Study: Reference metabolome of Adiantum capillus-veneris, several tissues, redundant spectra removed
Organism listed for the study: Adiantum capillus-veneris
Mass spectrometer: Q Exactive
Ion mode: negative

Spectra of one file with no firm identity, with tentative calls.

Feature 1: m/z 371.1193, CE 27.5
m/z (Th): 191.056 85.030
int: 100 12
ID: Precursor loses C6H12O6 to 191.056. Fragments: 191.056 C7H11O6-, 85.030 C4H5O2-. Ion formula probably C13H23O12-.

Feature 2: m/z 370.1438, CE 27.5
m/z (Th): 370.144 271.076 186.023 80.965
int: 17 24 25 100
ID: Fragment formulas: 271.076 C11H15N2O4S-, 186.023 C7H8NO3S-, 80.965 HO3S-. Ion formula probably C16H24N3O5S-.

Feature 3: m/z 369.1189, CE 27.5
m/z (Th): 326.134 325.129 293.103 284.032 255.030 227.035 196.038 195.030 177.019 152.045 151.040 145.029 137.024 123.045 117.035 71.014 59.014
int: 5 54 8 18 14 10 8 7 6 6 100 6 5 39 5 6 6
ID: Precursor loses CO2 to 325.129. C17H21O9-; most likely C17H22O9 as [M-H]-. No structure assigned.

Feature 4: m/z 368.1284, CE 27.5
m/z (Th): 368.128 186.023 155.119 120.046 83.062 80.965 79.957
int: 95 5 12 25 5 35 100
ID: C16H22N3O5S-; most likely C16H23N3O5S as [M-H]-. No structure assigned.
Chance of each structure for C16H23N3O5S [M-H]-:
  CC(C)CN(CS(=O)(=O)O)c1c(CO)n(C)n(-c2ccccc2)c1=O (in silico): 9%
  Cc1c(N(CC(C)CO)CS(=O)(=O)O)c(=O)n(-c2ccccc2)n1C (in silico): 4%
  none of these: 87%

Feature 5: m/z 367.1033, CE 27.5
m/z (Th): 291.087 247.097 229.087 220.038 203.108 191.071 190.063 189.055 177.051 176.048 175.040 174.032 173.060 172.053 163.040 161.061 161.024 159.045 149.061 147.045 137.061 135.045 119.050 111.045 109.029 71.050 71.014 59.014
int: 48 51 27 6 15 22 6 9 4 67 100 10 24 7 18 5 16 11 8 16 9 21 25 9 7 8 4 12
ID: Precursor loses C6H8O6 to 191.071. C17H19O9-; most likely C17H20O9 as [M-H]-. No structure assigned.

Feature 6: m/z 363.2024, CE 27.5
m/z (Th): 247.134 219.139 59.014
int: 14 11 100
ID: Main product ions: 247.134 C15H19O3-, 59.014 C2H3O2-. C17H31O8-; most likely C17H32O8 as [M-H]-. No structure assigned.

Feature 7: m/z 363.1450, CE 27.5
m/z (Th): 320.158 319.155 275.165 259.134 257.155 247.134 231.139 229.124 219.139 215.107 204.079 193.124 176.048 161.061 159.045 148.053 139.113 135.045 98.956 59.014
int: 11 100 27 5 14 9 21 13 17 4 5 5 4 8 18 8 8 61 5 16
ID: Precursor loses CO2 to 319.155. C19H23O7-; most likely C19H24O7 as [M-H]-. No structure assigned.

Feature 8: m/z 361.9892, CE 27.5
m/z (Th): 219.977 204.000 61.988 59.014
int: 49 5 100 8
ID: Fragments with one fitting formula: 59.014 C2H3O2-. Tentative formulas, best first: C12H7F2NO8P- (96% of fragment height).

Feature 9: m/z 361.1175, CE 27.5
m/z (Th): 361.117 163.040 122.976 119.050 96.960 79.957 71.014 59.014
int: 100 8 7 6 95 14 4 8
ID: Likely O=S(=O)(O)OCCOCCOCCOCCOCCOCCO (C12H26O10S, [M-H]-).
Chance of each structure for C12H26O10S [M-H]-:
  O=S(=O)(O)OCCOCCOCCOCCOCCOCCO: 75%
  none of these: 25%

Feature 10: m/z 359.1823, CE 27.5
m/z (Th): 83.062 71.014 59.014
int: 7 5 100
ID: Ion formula probably C16H27N2O7-.

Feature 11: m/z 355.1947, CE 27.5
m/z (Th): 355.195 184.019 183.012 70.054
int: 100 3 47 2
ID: Tentative formulas, best first: C19H31O4S- (52% of fragment height).

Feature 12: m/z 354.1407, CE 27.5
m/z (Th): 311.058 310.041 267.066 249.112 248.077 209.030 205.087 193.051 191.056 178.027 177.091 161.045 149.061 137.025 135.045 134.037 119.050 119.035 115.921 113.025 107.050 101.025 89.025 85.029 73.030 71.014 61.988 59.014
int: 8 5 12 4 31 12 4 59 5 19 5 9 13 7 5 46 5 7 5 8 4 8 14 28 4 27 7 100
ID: Fragments: 193.051 C10H9O4-, 85.029 C4H5O2-, 71.014 C3H3O2-, 59.014 C2H3O2-. Ion formula probably C13H24NO10-.
Chance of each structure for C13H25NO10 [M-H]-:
  Mdl-25, OCC1NC(COC2OC(CO)C(O)C(O)C2O)C(O)C(O)C1O: 13%
  OCC1NC(CO)C(OC2OC(CO)C(O)C(O)C2O)C(O)C1O: 4%
  none of these: 83%

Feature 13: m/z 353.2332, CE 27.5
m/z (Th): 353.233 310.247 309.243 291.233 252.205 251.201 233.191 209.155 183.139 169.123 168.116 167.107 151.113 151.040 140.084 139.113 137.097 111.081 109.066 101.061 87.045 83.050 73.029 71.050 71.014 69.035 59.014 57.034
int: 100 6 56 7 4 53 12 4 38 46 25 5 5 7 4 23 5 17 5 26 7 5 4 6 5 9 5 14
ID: Precursor loses CO2 to 309.243. C20H33O5-; most likely C20H34O5 as [M-H]-. No structure assigned.

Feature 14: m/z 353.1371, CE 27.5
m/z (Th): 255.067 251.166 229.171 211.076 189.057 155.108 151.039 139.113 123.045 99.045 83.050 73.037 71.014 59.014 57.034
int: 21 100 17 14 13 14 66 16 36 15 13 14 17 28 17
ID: Fragments with one fitting formula: 123.045 C7H7O2-, 71.014 C3H3O2-, 59.014 C2H3O2-.

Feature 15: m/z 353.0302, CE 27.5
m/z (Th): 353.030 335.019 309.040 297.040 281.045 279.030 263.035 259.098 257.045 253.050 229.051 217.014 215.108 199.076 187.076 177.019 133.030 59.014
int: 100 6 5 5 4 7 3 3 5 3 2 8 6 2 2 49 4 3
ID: Precursor loses H2O to 335.019, C2H2O3 to 279.030. Ion formula C18H9O8-; adduct and structure open.

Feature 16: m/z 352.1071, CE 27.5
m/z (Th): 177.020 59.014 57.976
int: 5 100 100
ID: Main product ions: 177.020 C9H5O4-, 59.014 C2H3O2-, 57.976 CNS-. Ion formula probably C13H22NO8S-.

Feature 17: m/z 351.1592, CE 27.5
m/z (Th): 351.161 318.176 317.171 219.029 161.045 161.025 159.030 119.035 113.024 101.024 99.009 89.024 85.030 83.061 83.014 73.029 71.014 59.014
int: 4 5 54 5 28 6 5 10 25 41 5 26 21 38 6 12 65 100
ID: Precursor loses H2S to 317.171. Fragments with one fitting formula: 101.024 C4H5O3-, 71.014 C3H3O2-, 59.014 C2H3O2-.

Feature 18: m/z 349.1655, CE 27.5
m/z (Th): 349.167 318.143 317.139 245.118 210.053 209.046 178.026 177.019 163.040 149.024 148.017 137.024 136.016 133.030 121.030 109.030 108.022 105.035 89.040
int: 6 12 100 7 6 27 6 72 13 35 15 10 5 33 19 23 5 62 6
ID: Precursor loses CH4O to 317.139. C19H25O6-; most likely C19H26O6 as [M-H]-. No structure assigned.
Chance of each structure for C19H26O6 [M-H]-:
  COC(=O)Cc1cc(O)cc2c1OC(C)(CCC=C(C)C)C(O)C2O (in silico): 13%
  none of these: 87%

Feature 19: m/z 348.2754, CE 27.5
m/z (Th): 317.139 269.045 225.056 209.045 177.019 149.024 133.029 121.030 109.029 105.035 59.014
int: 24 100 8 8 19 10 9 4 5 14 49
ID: Fragments with one fitting formula: 109.029 C6H5O2-, 59.014 C2H3O2-.
